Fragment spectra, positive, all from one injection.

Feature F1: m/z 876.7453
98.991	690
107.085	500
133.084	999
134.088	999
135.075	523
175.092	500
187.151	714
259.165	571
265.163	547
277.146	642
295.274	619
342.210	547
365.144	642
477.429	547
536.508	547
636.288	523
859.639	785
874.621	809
Tentative composition C57H98NO5+. It comes off at 468 s.

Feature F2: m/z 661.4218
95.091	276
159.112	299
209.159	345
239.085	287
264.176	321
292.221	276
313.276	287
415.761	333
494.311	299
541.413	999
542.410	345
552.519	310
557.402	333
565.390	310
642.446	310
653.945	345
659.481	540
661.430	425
Tentative composition C31H65O12S+. Another ion of the same compound would help confirm this. It comes off at 493 s.

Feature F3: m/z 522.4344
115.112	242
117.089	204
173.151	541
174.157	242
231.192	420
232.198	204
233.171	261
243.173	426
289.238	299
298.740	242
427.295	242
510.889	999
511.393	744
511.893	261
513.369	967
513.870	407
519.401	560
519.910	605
The ion is C28H60NO7+. This scan alone may not settle the call. It comes off at 498 s.

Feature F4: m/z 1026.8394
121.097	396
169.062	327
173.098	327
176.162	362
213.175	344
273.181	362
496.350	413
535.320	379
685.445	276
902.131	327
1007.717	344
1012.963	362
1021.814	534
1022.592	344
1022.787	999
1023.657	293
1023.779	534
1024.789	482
Tentative composition C67H112NO6+. This scan alone may not settle the call. It comes off at 501 s.

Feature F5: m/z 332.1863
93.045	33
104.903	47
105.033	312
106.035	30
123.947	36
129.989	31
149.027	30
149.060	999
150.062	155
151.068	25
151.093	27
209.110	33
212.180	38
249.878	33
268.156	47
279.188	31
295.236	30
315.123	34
Tentative composition C19H26NO4+. This scan alone may not settle the call. Confidence 0.71. It comes off at 581 s.
Peaks: 105.033 C7H5O+; 149.060 C9H9O2+ loss of C10H17NO2

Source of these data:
Species: Homo sapiens
Acquired on: maXis
Preparation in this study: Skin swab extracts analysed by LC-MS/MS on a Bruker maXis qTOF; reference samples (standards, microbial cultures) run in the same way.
Sample metadata: material: skin swab
Title: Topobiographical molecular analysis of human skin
